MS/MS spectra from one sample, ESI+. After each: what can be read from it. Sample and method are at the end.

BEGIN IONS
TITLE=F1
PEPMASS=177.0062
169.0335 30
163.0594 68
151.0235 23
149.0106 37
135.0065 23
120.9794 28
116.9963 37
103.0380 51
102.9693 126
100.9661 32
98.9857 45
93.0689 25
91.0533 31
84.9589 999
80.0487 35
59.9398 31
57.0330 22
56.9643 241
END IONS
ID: Probably not a sample metabolite as such: calcium adduct ion, CaC4H9O5+. (p = 0.68). Eluted at 637 s.

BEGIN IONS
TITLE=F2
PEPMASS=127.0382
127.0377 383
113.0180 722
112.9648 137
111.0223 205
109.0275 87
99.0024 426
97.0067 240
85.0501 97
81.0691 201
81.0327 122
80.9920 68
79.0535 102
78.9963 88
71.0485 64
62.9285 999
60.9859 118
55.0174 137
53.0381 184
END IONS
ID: Tentative composition C6H7O3+. Much of the strong signal is not assigned to this ion. Eluted at 638 s.

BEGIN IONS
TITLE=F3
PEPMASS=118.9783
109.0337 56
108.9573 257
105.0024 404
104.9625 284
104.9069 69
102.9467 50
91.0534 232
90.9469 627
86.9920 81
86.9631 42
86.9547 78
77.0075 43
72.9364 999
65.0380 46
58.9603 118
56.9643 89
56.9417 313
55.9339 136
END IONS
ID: Probably not a sample metabolite as such: iron adduct ion, FeC2H7O2+. (p = 0.97). Eluted at 635 s.

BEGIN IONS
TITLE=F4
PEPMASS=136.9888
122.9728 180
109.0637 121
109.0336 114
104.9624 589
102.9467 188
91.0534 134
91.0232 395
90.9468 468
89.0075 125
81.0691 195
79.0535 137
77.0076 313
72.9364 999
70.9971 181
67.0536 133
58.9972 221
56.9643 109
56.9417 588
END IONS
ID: Probably not a sample metabolite as such: iron adduct ion, FeC2H9O3+. (p = 0.97). Eluted at 639 s.

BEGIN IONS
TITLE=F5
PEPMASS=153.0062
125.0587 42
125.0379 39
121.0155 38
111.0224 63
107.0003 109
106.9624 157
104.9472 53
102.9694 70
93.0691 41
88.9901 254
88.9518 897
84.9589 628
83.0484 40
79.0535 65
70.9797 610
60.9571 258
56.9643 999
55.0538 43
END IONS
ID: Losses from the precursor: CH2O2 to 107.0003, CH2O2 + H2O to 88.9901. Eluted at 638 s.

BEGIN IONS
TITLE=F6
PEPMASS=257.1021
257.1018 868 precursor
247.0114 33
243.0148 27
228.9997 31
225.0415 21
218.1272 27
214.0963 331 C12H12N3O+ loss of HNCO
186.1013 999 C11H12N3+ loss of C2HNO2
171.0779 90
159.0906 80 C10H11N2+ loss of C3H2N2O2
145.0753 34
95.0846 21
84.9588 53
57.0695 30
56.9643 24
END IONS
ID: [M+H]+ of C13H12N4O2, probably Lumiflavin, Cc1cc2nc3c(O)nc(=O)nc-3n(C)c2cc1C. Likely class: Pteridines and derivatives. (p = 0.71). Eluted at 641 s.
Possible structures for C13H12N4O2 [M+H]+ (probability): Lumiflavin, Cc1cc2nc3c(O)nc(=O)nc-3n(C)c2cc1C: 71%; other: 29%

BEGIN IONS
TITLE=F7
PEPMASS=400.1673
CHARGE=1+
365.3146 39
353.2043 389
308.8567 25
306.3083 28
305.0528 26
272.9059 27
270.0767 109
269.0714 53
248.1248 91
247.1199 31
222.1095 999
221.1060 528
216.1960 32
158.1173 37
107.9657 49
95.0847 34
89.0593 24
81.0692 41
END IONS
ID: The ion is C21H26N3O3S+. A better scan would help confirm this. Eluted at 635 s.

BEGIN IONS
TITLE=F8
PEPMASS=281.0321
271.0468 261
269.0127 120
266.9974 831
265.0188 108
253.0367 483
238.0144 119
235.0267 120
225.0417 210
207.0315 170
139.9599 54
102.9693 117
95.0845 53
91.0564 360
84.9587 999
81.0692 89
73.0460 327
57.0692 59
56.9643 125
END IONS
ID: Probably not a sample metabolite as such: calcium adduct ion, CaC11H13O6+. (p = 0.87). Eluted at 635 s.

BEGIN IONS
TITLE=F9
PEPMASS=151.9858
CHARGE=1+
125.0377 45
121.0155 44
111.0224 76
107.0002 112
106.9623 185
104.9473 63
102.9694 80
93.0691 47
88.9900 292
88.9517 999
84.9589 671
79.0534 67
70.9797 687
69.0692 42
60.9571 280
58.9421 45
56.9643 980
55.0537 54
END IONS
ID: Unknown. Eluted at 641 s.

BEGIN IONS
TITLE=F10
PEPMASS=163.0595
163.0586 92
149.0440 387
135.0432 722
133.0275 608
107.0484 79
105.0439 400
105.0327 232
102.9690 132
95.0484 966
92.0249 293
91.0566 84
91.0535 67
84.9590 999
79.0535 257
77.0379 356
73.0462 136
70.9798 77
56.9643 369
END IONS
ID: Tentative composition C6H11O5+. Eluted at 635 s.

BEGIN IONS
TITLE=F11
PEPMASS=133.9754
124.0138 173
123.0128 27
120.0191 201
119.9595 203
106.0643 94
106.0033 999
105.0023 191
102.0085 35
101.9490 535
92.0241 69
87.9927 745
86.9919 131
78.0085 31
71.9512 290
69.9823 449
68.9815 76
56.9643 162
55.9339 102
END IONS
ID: Losses from the precursor: CH4O to 101.9490. Eluted at 639 s.

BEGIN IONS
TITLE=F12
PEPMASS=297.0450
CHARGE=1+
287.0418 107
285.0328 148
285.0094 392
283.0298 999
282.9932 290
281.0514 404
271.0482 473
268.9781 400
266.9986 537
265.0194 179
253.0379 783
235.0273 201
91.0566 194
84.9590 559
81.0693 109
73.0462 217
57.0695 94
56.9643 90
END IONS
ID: Fragments with one fitting formula: 81.0693 C6H9+, 57.0695 C4H9+. Eluted at 634 s.

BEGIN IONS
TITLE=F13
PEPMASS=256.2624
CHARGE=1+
256.2620 999 precursor
247.0126 33
244.2604 32
242.9276 38
228.9989 48
225.0412 41
214.9324 65
118.9397 34
118.8443 30
116.1058 65 C6H14NO+
102.0904 85 C5H12NO+
88.0747 185 C4H10NO+
84.9587 171
74.0592 71 C3H8NO+
71.0849 62 C5H11+
69.0694 39 C5H9+
57.0692 187 C4H9+
56.9641 40
END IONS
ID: Likely Palmitamide, CCCCCCCCCCCCCCCC(N)=O or a close isomer (C16H33NO, [M+H]+). Likely class: Fatty Acyls. (p = 0.74). Eluted at 637 s.
Possible structures for C16H33NO [M+H]+ (probability): Palmitamide, CCCCCCCCCCCCCCCC(N)=O: 43%; other: 57%

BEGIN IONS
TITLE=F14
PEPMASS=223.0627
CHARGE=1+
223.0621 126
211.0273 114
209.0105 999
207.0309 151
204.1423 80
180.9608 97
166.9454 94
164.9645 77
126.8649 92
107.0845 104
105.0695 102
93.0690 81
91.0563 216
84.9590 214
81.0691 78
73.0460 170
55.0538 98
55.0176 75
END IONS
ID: Probably not a sample metabolite as such: calcium adduct ion, CaC10H15O3+. A better scan would help confirm this. (p = 0.69). Eluted at 633 s.

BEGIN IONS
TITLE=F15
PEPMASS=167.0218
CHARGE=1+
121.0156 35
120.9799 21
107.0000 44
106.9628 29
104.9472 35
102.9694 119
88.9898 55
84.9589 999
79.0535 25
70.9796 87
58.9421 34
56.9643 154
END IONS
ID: Reads as inorganic or metal-containing ion. (p = 0.80). Eluted at 634 s.

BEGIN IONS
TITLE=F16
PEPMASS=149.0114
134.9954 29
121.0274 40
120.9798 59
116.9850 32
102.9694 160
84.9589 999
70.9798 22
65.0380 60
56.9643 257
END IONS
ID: Probably not a sample metabolite as such: calcium adduct ion, CaC3H9O4+. (p = 0.96). Eluted at 638 s.

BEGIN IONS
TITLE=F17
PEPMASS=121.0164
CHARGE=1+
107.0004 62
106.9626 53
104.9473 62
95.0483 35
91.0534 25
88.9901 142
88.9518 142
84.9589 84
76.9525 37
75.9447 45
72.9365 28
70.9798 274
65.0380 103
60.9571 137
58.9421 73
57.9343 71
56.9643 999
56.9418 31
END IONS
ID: Reads as inorganic or metal-containing ion. (p = 0.80). Eluted at 639 s.

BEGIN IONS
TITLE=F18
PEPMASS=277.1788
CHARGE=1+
277.1784 487 precursor
235.1947 38
235.1680 999 C15H23O2+ loss of C2H2O
219.1364 50 C14H19O2+ loss of C3H6O
191.0582 41
179.1056 227 C11H15O2+ loss of C6H10O
159.9057 34
143.1253 34
133.0170 57
107.9659 82
81.0692 42 C6H9+
80.9469 40
70.9841 34
57.0694 409 C4H9+
56.9643 54
END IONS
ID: Tentatively (2,6-ditert-butyl-4-formylphenyl) acetate, CC(=O)Oc1c(C(C)(C)C)cc(C=O)cc1C(C)(C)C or a related isomer (C17H24O3, [M+H]+). (p = 0.50). Eluted at 634 s.
Possible structures for C17H24O3 [M+H]+ (probability): (2,6-ditert-butyl-4-formylphenyl) acetate, CC(=O)Oc1c(C(C)(C)C)cc(C=O)cc1C(C)(C)C: 29%; (2,4-ditert-butyl-6-formylphenyl) acetate, CC(=O)Oc1c(C=O)cc(C(C)(C)C)cc1C(C)(C)C: 5%; (3,6-ditert-butyl-2-formylphenyl) acetate, CC(=O)Oc1c(C(C)(C)C)ccc(C(C)(C)C)c1C=O: 3%; CC(=O)OC=C1C=C(C(C)(C)C)C(=O)C(C(C)(C)C)=C1: 3%; other: 60%

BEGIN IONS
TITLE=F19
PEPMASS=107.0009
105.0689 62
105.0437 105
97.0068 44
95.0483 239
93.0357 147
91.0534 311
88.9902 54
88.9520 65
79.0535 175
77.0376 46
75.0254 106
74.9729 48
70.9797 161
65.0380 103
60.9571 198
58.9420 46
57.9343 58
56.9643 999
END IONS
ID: Losses from the precursor: 2 H2O to 70.9797. Eluted at 636 s.

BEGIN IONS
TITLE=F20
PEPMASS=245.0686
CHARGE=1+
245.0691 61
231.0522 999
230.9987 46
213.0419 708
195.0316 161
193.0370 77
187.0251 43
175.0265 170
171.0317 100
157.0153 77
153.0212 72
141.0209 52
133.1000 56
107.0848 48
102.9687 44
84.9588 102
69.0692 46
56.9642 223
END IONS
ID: Candidate ion formulas, none certain: C7H19O5P2+ 0.15. Losses from the precursor: CH4O to 213.0419. Eluted at 640 s.

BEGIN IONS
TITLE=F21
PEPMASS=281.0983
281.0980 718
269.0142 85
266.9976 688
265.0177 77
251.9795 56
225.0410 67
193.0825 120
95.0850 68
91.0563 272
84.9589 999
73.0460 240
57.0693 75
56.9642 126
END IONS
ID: Probably not a sample metabolite as such: calcium adduct ion, CaC12H21N2OS+. (p = 0.84). Eluted at 641 s.

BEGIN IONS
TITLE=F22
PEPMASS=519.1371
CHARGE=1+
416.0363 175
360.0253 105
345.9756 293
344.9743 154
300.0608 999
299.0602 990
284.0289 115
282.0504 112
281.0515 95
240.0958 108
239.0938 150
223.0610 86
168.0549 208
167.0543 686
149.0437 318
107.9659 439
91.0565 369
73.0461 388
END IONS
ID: Reads as siloxane background ion. (p = 0.95). Eluted at 633 s.

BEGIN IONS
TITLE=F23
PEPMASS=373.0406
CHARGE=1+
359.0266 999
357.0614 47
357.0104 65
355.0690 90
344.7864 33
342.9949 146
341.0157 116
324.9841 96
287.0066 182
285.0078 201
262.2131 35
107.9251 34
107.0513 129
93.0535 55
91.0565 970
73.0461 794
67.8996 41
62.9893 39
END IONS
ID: Reads as siloxane background ion. (p = 0.95). Eluted at 642 s.

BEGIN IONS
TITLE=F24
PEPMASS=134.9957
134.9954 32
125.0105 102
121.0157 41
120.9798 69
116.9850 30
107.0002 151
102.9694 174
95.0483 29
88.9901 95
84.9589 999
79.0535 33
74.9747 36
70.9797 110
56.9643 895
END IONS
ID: Probably not a sample metabolite as such: calcium adduct ion, CaC2H7O4+. (p = 0.78). Eluted at 636 s.

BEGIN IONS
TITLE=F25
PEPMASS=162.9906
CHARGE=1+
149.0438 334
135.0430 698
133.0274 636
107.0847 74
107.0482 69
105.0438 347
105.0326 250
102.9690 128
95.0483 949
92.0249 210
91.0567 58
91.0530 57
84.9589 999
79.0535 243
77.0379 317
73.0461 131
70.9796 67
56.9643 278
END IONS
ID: Probably not a sample metabolite as such: calcium adduct ion, CaC3H7O5+. (p = 0.51). Eluted at 639 s.

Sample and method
Source: Homo sapiens
MS platform: Orbitrap Fusion Lumos
Sample: method: C18 HSS T3, positive mode; extract: cold ethanol protein precipitation; material: plasma (NIST SRM 1950)
Title: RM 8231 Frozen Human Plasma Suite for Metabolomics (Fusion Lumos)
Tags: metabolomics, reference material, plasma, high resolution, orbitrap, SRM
